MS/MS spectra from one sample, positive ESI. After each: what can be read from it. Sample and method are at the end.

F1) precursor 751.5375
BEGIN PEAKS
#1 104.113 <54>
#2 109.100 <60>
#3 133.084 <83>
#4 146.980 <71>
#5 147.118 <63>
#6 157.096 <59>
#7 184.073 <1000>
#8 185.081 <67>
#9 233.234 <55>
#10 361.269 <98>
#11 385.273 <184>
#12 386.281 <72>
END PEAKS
C42H76N2O7P+; most likely C42H75N2O7P as [M+H]+. No structure assigned. Eluted at 449 s.
Peak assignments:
185.081 = C9H13O4+
157.096 = C7H13N2O2+
147.118 = C11H15+
109.100 = C8H13+

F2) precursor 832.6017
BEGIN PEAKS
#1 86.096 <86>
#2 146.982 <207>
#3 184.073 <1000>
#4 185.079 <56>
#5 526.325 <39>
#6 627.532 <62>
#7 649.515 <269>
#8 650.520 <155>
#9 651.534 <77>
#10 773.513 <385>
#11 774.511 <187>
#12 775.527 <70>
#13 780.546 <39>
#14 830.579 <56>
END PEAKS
A weak lead: PS 39:1, C45H86NO10P, [M+H]+. A better scan would help confirm this. Eluted at 464 s.
Peak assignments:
146.982 = C4H4O4P+
86.096 = C5H12N+

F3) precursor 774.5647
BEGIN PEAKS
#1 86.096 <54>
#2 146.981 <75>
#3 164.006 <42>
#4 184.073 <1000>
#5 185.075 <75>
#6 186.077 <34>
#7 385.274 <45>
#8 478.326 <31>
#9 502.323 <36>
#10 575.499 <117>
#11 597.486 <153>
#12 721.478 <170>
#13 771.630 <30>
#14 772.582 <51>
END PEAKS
C42H81NO9P+; most likely C42H80NO9P as [M+H]+. No structure assigned. Class: Glycerophospholipids. A better scan would help confirm this. Eluted at 480 s.
Peak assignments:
86.096 = C5H12N+

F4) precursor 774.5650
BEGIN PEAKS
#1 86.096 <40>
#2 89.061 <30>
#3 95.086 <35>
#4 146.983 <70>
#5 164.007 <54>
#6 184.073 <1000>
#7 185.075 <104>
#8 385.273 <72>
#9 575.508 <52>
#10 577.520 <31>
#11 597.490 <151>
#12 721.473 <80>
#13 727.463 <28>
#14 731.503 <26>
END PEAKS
C42H81NO9P+; most likely C42H80NO9P as [M+H]+. No structure assigned. Class: Glycerophospholipids. Eluted at 486 s.
Peak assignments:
575.508 = C37H67O4+ loss of C5H14NO5P
146.983 = C4H4O4P+
86.096 = C5H12N+

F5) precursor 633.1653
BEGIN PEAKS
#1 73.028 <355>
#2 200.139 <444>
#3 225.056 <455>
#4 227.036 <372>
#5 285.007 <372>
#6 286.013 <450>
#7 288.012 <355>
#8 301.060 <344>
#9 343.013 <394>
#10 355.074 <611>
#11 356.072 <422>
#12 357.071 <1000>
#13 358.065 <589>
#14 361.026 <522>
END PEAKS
Likely siloxane background ion. A better scan would help confirm this. Eluted at 540 s.

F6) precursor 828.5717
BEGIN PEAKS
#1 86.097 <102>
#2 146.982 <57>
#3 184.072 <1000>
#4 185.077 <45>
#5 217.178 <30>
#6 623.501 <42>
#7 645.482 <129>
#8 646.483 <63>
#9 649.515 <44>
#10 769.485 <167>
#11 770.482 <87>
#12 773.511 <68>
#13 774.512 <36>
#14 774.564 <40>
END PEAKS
Best ion formula, uncertain: C45H83NO10P+. Eluted at 544 s.
Peak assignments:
774.564 = C42H81NO9P+ loss of C3H2O
623.501 = C34H72O7P+
86.097 = C5H12N+

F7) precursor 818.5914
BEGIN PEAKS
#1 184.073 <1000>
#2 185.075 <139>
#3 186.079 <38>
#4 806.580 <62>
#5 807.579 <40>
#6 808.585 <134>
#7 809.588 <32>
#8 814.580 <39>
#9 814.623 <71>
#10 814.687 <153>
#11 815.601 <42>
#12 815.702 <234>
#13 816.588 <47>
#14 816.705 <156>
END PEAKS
Probably PC 36:2;O2, C44H84NO10P, as [M+H]+. Eluted at 550 s.

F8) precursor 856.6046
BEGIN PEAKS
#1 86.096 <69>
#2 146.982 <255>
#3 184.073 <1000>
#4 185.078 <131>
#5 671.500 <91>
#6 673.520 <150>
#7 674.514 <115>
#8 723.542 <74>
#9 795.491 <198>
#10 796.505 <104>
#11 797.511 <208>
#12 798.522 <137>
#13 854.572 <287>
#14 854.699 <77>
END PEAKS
Best ion formula, uncertain: C47H87NO10P+. Eluted at 559 s.
Peak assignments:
798.522 = C43H77NO10P+ loss of C4H10
671.500 = C38H72O7P+ loss of C9H15NO3
146.982 = C4H4O4P+
86.096 = C5H12N+

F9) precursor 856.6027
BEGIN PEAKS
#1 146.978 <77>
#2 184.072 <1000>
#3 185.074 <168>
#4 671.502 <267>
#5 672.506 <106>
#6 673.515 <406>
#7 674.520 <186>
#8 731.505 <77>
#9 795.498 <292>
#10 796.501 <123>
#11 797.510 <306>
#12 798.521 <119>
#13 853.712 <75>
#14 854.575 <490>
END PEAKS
Best ion formula, uncertain: C47H87NO10P+. Eluted at 560 s.
Peak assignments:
798.521 = C43H77NO10P+ loss of C4H10

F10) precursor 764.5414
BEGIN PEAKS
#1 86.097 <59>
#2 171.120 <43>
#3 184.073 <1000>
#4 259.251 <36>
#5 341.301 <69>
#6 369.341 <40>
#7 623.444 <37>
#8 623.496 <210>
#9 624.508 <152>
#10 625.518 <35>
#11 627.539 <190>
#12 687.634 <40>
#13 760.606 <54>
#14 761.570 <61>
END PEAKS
A weak lead: PS 34:0, C40H78NO10P, [M+H]+. Eluted at 629 s.
Peak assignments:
341.301 = C21H41O3+
86.097 = C5H12N+

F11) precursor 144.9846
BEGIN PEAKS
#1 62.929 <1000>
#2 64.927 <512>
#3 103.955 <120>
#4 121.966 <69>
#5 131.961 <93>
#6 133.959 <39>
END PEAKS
Likely inorganic or metal-containing ion. Eluted at 730 s.

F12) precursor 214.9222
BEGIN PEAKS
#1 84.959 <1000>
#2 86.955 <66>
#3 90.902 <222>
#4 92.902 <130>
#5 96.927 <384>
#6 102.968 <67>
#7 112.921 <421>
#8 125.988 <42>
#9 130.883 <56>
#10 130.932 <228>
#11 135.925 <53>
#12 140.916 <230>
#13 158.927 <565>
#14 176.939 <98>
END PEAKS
Likely inorganic or metal-containing ion. Eluted at 736 s.

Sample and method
Organism: Homo sapiens
Instrument: maXis
Study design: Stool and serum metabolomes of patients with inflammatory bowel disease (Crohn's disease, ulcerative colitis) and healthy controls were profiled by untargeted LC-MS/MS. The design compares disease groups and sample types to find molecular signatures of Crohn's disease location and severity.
Material: blood serum
Clinical group: inflammatory bowel disease
Project: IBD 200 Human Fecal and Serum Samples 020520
Keywords: human, fecal, IBD
MassIVE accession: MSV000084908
